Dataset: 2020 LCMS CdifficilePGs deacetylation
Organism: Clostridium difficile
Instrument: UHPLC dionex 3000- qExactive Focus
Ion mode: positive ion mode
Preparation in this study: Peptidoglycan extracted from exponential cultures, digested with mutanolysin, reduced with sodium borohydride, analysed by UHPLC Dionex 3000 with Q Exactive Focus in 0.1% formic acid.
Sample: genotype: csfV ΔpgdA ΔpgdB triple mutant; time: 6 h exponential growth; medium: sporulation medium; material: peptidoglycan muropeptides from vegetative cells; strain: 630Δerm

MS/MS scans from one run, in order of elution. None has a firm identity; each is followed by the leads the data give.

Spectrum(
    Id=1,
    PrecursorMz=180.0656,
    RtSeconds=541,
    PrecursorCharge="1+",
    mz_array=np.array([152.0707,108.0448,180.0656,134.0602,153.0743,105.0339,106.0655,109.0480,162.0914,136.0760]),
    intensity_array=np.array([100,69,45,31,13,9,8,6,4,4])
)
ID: Likely formula C9H9NO3 ([M+H]+, ion C9H10NO3+). Confidence 0.90.
Peaks:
  180.0656 = C9H10NO3+ precursor
  152.0707 = C8H10NO2+ loss of CO
  136.0760 = C8H10NO+ loss of CO2
  134.0602 = C8H8NO+ loss of CH2O2
  108.0448 = C6H6NO+ loss of C3H4O2
  106.0655 = C7H8N+ loss of C2H2O3
  105.0339 = C7H5O+ loss of C2H5NO2

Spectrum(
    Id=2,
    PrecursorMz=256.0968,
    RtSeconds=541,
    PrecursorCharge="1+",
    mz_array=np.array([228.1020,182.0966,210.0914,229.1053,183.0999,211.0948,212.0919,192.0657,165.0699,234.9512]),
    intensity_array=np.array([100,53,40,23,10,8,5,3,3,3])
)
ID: Ion formula probably C15H14NO3+. Confidence 0.77.
Peaks:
  228.1020 = C14H14NO2+ loss of CO
  210.0914 = C14H12NO+ loss of CH2O2
  182.0966 = C13H12N+ loss of C2H2O3

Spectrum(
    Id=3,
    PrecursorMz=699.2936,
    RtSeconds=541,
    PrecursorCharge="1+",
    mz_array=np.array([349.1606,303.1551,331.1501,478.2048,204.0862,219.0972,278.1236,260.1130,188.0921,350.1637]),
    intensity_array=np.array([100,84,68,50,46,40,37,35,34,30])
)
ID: Formula: undetermined. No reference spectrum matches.

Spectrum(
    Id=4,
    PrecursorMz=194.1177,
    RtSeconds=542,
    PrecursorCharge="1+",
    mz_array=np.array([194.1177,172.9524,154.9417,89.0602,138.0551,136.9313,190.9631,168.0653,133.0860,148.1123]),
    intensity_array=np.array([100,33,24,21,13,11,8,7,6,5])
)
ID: Likely formula C11H15NO2 ([M+H]+, ion C11H16NO2+).

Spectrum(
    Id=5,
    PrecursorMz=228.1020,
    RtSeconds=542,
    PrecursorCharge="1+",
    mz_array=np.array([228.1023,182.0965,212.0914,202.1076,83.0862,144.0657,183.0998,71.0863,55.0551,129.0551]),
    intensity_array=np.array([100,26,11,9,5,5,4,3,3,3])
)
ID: Likely formula C14H13NO2 ([M+H]+, ion C14H14NO2+).

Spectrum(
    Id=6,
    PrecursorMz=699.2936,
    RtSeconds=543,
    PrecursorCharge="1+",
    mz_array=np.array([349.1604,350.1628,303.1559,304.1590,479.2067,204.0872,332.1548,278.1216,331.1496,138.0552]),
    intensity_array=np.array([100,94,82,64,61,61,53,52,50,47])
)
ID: Small ions: 138.0552 C7H8NO2+. Formula: undetermined. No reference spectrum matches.

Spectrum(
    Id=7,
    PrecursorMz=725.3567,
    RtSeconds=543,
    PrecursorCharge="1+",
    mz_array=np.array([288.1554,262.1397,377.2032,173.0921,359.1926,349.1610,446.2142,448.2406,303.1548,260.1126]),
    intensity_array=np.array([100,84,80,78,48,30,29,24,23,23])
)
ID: Small ions: 173.0921 C7H13N2O3+. Ranked ion formulas (unconfirmed): C36H49N6O10+ 0.13. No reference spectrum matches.

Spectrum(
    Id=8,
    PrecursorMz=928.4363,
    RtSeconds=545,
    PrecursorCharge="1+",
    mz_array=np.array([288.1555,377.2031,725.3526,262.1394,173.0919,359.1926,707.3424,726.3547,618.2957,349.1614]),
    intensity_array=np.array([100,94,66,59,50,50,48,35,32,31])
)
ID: Losses from the precursor: C8H13NO5 to 725.3526. Small ions: 173.0919 C7H13N2O3+. Formula: undetermined. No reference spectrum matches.

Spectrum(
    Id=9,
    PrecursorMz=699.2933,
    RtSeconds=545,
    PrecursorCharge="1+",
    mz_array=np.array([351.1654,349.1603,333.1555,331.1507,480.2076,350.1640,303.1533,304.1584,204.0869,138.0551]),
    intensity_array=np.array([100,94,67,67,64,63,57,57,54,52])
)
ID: Small ions: 138.0551 C7H8NO2+. Ranked ion formulas (unconfirmed): C37H44N2NaO10+ 0.09. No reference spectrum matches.

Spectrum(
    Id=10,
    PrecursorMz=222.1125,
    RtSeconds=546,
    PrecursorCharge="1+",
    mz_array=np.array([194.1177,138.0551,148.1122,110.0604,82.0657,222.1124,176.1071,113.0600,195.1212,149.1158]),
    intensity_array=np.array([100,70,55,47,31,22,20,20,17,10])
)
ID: Likely formula C12H15NO3 ([M+H]+, ion C12H16NO3+). Confidence 0.82.
Peaks:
  222.1124 = C12H16NO3+ precursor
  194.1177 = C11H16NO2+ loss of CO
  176.1071 = C11H14NO+ loss of CH2O2
  148.1122 = C10H14N+ loss of C2H2O3
  138.0551 = C7H8NO2+ loss of C5H8O
  113.0600 = C6H9O2+
  110.0604 = C6H8NO+
  82.0657 = C5H8N+

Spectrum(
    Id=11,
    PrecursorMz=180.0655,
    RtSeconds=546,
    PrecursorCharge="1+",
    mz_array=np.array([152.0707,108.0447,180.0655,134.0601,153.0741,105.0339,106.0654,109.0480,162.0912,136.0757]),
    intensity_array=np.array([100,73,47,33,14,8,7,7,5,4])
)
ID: Likely formula C9H9NO3 ([M+H]+, ion C9H10NO3+). Confidence 0.90.
Peaks:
  180.0655 = C9H10NO3+ precursor
  152.0707 = C8H10NO2+ loss of CO
  134.0601 = C8H8NO+ loss of CH2O2
  108.0447 = C6H6NO+ loss of C3H4O2
  106.0654 = C7H8N+ loss of C2H2O3
  105.0339 = C7H5O+ loss of C2H5NO2

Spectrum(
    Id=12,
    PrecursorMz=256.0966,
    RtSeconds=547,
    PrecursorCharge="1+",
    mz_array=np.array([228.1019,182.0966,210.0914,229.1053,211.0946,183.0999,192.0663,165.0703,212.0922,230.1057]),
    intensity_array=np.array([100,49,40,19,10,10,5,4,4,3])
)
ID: Ion formula probably C15H14NO3+. Confidence 0.77.
Peaks:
  228.1019 = C14H14NO2+ loss of CO
  210.0914 = C14H12NO+ loss of CH2O2
  192.0663 = C10H10NO3+ loss of C5H4
  182.0966 = C13H12N+ loss of C2H2O3
  165.0703 = C13H9+ loss of C2H5NO3

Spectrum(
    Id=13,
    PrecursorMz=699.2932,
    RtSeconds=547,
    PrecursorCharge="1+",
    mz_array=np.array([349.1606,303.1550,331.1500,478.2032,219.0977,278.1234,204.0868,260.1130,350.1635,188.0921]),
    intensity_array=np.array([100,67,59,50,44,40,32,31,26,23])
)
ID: Formula: undetermined. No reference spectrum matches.

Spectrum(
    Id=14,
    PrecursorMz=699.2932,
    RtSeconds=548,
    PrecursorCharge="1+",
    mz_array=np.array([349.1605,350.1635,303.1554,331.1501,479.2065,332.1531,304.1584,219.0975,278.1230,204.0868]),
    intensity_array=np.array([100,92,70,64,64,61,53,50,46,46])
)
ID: Formula: undetermined. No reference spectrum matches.

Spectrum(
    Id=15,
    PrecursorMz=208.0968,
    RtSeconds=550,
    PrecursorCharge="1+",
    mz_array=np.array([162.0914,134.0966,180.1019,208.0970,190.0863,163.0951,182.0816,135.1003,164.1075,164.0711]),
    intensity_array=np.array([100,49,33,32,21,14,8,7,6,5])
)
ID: Likely formula C11H13NO3 ([M+H]+, ion C11H14NO3+). Confidence 0.77.
Peaks:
  208.0970 = C11H14NO3+ precursor
  190.0863 = C11H12NO2+ loss of H2O
  182.0816 = C9H12NO3+ loss of C2H2
  180.1019 = C10H14NO2+ loss of CO
  164.1075 = C10H14NO+ loss of CO2
  164.0711 = C9H10NO2+ loss of C2H4O
  162.0914 = C10H12NO+ loss of CH2O2
  134.0966 = C9H12N+ loss of C2H2O3
